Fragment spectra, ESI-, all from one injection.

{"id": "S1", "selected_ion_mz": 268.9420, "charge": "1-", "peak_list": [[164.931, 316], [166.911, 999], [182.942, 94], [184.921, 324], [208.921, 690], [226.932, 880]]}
Likely inorganic or metal-containing ion. Confidence 0.80. tR 23.5 min.

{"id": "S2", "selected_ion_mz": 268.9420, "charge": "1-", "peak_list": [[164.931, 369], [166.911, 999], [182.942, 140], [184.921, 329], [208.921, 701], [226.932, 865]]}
Likely inorganic or metal-containing ion. Confidence 0.80. tR 23.3 min.

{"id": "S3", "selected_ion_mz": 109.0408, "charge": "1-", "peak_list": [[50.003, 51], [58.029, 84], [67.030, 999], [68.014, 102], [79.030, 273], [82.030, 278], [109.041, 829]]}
C5H5N2O-; most likely C5H6N2O as [M-H]-. No structure assigned. This scan alone may not settle the call. Confidence 0.93. tR 23.4 min.
Structure candidates for C5H6N2O [M-H]-, most likely first: N-[(Z)-2-cyanoethenyl]acetamide, CC(=O)NC=CC#N, p=45% | N-(1-cyanoethenyl)acetamide, C=C(C#N)NC(C)=O, p=11% | 1-Acetylimidazole, CC(=O)n1ccnc1, p=3% | other, p=41%
Peaks: 50.003 C3N- (C2H5NO lost) | 67.030 C3H3N2- (C2H2O lost) | 68.014 C3H2NO- (C2H3N lost) | 79.030 C4H3N2- (CH2O lost) | 82.030 C4H4NO- (HCN lost) | 109.041 precursor

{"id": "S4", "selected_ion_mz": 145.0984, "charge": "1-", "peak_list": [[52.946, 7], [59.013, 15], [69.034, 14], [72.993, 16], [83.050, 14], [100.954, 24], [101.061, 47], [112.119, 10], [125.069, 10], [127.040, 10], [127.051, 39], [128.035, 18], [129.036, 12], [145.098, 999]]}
Tentative composition C6H13N2O2-. tR 23.7 min.

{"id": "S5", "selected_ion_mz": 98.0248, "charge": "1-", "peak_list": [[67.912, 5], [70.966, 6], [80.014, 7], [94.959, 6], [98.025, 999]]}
C4H4NO2-; most likely C4H5NO2 as [M-H]-. No structure assigned. tR 23.6 min.

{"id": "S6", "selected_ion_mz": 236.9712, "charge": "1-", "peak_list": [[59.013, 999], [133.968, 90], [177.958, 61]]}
Formula candidates: C6H5O8S- (100% of fragment height). The first would be C6H6O8S as [M-H]-. Fragments with one fitting formula: 59.013 C2H3O2-. tR 23.3 min.

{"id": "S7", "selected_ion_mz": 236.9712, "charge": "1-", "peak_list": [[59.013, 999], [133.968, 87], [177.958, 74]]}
Formula candidates: C6H5O8S- (95% of fragment height). The first would be C6H6O8S as [M-H]-. Fragments with one fitting formula: 59.013 C2H3O2-. tR 23.2 min.

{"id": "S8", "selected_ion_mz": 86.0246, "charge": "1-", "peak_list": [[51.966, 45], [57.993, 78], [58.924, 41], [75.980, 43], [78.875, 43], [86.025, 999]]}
C3H4NO2-; most likely C3H5NO2 as [M-H]-. No structure assigned. tR 23.4 min.

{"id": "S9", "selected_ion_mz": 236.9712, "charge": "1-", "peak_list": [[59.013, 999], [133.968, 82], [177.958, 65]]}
Formula candidates: C6H5O8S- (94% of fragment height). The first would be C6H6O8S as [M-H]-. Fragments with one fitting formula: 59.013 C2H3O2-. tR 23.6 min.

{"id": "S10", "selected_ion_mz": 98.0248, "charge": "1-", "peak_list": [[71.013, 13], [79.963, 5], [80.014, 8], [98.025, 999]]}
C4H4NO2-; most likely C4H5NO2 as [M-H]-. No structure assigned. Confidence 0.80. tR 23.5 min.
Peaks: 71.013 C3H3O2- (HCN lost) | 80.014 C4H2NO- (H2O lost) | 98.025 precursor

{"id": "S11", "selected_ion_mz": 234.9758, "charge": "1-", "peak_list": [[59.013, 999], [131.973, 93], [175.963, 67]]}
Formula candidates: C6H4ClN2O6- (100% of fragment height). Fragments with one fitting formula: 59.013 C2H3O2-. tR 23.4 min.

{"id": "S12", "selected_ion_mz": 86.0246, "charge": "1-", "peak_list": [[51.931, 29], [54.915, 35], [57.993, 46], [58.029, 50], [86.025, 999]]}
C3H4NO2-; most likely C3H5NO2 as [M-H]-. No structure assigned. Confidence 0.77. tR 23.6 min.
Structure candidates for C3H5NO2 [M-H]-, most likely first: Dehydroalanine, C=C(N)C(=O)O, p=37% | 1-hydroxyazetidin-3-one, O=C1CN(O)C1, p=4% | other, p=59%
Peaks: 57.993 CNO2- (C2H4 lost) | 58.029 C2H4NO- (CO lost) | 86.025 precursor

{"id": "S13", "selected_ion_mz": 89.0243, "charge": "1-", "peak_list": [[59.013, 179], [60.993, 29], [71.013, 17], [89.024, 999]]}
C3H5O3-; most likely C3H6O3 as [M-H]-. No structure assigned. Confidence 0.89. tR 23.5 min.
Structure candidates for C3H6O3 [M-H]-, most likely first: 3-hydroxypropionic acid, O=C(O)CCO, p=49% | Dihydroxyacetone, O=C(CO)CO, p=14% | oxetane-2,2-diol, OC1(O)CCO1, p=3% | other, p=34%
Peaks: 59.013 C2H3O2- (CH2O lost) | 60.993 CHO3- (C2H4 lost) | 71.013 C3H3O2- (H2O lost) | 89.024 precursor

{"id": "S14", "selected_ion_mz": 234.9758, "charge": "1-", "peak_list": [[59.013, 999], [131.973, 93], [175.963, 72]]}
Formula candidates: C6H4ClN2O6- (94% of fragment height). Fragments with one fitting formula: 59.013 C2H3O2-. tR 23.5 min.

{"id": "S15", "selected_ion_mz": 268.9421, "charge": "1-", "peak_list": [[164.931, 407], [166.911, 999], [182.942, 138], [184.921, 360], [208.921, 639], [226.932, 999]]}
Likely inorganic or metal-containing ion. Confidence 0.80. tR 23.6 min.

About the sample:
Source: Mus musculus
Mass spectrometer: Thermo Exactive Plus Orbitrap
Run details: method: HILIC, negative mode; time: 9 h; genotype: wild type; material: bone marrow-derived macrophages; treatment: LPS; chromatography: HILIC; XBridge BEH Amide (150 x 2.1mm, 2.5um)
Title: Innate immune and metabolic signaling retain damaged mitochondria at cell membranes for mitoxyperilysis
